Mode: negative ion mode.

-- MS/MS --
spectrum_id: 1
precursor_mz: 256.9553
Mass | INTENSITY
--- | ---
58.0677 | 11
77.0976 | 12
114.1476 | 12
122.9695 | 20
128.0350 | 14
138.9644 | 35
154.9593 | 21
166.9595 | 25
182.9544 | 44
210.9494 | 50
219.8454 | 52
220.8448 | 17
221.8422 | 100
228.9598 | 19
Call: Likely inorganic or metal-containing ion. Elutes at 203 s. Collision energy 35.

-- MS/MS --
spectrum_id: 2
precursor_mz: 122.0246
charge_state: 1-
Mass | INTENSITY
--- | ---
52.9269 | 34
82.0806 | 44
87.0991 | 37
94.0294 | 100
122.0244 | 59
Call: Tentative composition C6H4NO2-. A better scan would help confirm this. Elutes at 203 s. Collision energy 35.

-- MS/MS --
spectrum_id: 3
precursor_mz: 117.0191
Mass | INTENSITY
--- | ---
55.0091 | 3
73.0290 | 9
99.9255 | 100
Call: Tentative composition C4H5O4-. A better scan would help confirm this. Much of the strong signal is not assigned to this ion. The spectrum may be mixed. Elutes at 208 s. Collision energy 35.

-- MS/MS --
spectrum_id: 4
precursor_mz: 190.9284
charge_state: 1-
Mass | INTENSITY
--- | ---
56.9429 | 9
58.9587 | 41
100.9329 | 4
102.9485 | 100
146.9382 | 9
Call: Likely inorganic or metal-containing ion. Elutes at 205 s. Collision energy 35.

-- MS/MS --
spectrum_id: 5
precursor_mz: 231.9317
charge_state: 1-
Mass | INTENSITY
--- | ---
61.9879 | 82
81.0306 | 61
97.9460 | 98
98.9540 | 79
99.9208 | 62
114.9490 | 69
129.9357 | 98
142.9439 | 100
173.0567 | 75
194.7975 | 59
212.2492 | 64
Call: Likely inorganic or metal-containing ion. Elutes at 204 s. Collision energy 35.

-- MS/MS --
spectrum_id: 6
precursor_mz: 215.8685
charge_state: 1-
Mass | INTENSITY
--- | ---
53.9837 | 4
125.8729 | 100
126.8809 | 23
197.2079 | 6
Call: Likely inorganic or metal-containing ion. Elutes at 202 s. Collision energy 35.

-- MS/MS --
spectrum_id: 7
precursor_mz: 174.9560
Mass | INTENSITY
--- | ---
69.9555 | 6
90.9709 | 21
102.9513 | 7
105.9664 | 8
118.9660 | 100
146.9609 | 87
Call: Reads as calcium adduct ion (CaC3H3O6-). Elutes at 202 s. Collision energy 35.

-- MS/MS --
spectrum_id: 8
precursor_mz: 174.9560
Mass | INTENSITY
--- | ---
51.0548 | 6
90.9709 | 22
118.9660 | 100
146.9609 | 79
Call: Reads as calcium adduct ion (CaC3H3O6-). Elutes at 207 s. Collision energy 35.

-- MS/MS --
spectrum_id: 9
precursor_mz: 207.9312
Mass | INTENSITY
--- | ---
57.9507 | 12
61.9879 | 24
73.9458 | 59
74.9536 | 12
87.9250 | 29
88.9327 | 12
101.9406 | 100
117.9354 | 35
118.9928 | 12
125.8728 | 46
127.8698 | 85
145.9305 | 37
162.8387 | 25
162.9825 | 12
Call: Likely inorganic or metal-containing ion. Elutes at 207 s. Collision energy 35.

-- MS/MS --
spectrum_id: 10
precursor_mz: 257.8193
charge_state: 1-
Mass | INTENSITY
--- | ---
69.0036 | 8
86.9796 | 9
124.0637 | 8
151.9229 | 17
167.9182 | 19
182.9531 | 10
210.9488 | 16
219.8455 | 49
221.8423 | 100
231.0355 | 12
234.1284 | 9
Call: Likely inorganic or metal-containing ion. Elutes at 205 s. Collision energy 35.

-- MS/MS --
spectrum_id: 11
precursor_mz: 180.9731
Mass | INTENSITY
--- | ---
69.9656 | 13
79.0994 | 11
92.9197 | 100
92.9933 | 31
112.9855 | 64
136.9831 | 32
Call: Likely inorganic or metal-containing ion. Elutes at 203 s. Collision energy 35.

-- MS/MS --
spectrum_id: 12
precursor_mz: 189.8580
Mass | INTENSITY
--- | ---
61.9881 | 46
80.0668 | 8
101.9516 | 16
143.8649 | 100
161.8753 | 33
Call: Likely inorganic or metal-containing ion. A better scan would help confirm this. Elutes at 204 s. Collision energy 35.

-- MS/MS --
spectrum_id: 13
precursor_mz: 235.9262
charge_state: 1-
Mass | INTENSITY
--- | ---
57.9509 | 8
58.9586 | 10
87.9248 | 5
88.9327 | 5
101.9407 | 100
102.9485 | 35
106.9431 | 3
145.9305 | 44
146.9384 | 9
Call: Likely inorganic or metal-containing ion. Elutes at 203 s. Collision energy 35.

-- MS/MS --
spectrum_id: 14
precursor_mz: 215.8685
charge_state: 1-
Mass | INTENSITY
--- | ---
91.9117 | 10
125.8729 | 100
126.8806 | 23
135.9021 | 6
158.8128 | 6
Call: Likely inorganic or metal-containing ion. Elutes at 208 s. Collision energy 35.

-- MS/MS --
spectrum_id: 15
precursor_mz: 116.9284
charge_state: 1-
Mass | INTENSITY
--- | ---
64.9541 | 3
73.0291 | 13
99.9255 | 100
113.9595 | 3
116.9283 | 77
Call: Likely inorganic or metal-containing ion. Elutes at 204 s. Collision energy 35.

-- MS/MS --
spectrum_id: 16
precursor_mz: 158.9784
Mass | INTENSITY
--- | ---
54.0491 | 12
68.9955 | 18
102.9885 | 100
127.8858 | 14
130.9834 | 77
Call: Reads as magnesium adduct ion (MgC3H3O6-). A better scan would help confirm this. Elutes at 206 s. Collision energy 35.

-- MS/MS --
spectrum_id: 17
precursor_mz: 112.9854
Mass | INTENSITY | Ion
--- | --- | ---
68.9955 | 100 | CF3-
84.9904 | 4 | 
Call: Likely Trifluoroacetic acid, O=C(O)C(F)(F)F (C2HF3O2, [M-H]-). Class: Carboxylic acids and derivatives. Elutes at 205 s. Collision energy 35.
Ranked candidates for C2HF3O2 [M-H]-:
  Trifluoroacetic acid, O=C(O)C(F)(F)F (0.72)
  not listed (0.28)

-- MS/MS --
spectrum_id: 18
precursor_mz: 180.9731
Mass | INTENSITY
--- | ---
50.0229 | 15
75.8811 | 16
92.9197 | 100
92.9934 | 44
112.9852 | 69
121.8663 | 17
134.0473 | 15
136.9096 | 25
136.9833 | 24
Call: Likely inorganic or metal-containing ion. Elutes at 208 s. Collision energy 35.

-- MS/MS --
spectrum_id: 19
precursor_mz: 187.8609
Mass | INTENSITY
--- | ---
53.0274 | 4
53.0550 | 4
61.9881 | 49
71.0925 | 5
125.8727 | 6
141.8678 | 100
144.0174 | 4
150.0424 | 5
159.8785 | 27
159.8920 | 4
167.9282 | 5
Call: Likely inorganic or metal-containing ion. Elutes at 204 s. Collision energy 35.

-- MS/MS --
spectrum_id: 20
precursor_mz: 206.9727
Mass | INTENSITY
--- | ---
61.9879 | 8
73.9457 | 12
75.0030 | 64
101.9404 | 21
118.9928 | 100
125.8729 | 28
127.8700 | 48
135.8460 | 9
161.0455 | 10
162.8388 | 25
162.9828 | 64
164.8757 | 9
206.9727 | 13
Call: Likely inorganic or metal-containing ion. Elutes at 208 s. Collision energy 35.

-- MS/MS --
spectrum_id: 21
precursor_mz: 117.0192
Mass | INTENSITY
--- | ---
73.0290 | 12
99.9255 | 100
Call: Tentative composition C4H5O4-. A better scan would help confirm this. Much of the strong signal is not assigned to this ion. The spectrum may be mixed. Elutes at 203 s. Collision energy 35.

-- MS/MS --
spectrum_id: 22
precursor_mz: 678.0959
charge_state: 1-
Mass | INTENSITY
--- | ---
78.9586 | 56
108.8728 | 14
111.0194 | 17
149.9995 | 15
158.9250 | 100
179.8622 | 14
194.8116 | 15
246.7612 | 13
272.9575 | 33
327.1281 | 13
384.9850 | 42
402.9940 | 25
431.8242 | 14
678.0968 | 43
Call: The ion is C20H30N3O19P2-. A better scan would help confirm this. Elutes at 203 s. Collision energy 35.

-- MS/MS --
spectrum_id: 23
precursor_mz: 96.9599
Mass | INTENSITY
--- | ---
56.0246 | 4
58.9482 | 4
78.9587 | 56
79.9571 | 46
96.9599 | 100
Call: Likely inorganic or metal-containing ion. A better scan would help confirm this. Elutes at 206 s. Collision energy 35.

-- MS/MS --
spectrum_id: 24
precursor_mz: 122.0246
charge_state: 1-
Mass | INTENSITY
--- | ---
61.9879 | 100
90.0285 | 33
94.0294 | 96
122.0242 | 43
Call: Tentative composition C6H4NO2-. A better scan would help confirm this. Elutes at 208 s. Collision energy 35.

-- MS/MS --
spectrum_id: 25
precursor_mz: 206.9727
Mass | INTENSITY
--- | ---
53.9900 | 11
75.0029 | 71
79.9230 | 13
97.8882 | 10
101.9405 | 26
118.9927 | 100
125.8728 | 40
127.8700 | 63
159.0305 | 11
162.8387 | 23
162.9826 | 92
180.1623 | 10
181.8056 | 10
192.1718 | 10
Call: Likely inorganic or metal-containing ion. Elutes at 202 s. Collision energy 35.

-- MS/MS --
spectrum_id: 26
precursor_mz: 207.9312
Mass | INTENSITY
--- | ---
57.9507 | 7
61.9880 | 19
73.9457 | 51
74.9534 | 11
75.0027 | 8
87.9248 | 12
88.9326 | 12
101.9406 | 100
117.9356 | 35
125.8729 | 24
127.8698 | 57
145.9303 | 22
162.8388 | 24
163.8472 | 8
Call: Likely inorganic or metal-containing ion. Elutes at 202 s. Collision energy 35.

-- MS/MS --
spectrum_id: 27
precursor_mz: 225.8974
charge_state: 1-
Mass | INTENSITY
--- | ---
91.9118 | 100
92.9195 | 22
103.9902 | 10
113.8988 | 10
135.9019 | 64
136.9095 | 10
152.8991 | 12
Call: Likely inorganic or metal-containing ion. Elutes at 206 s. Collision energy 35.

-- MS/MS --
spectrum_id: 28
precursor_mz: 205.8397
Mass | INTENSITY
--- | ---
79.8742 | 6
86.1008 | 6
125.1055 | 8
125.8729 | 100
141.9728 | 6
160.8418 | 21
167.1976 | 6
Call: Likely inorganic or metal-containing ion. Elutes at 206 s. Collision energy 35.

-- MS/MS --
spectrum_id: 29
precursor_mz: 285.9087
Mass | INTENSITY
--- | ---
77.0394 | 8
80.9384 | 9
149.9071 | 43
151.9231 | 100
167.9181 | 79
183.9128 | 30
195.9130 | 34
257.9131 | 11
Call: Likely inorganic or metal-containing ion. Elutes at 204 s. Collision energy 35.

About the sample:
Organism: Vibrio cholerae
Instrument: Thermo Fusion Orbitrap
This injection: strain: N16961 background; genotype: wild type; material: bacterial cells; method: rp neg; sample source: Bacterial origin
Title: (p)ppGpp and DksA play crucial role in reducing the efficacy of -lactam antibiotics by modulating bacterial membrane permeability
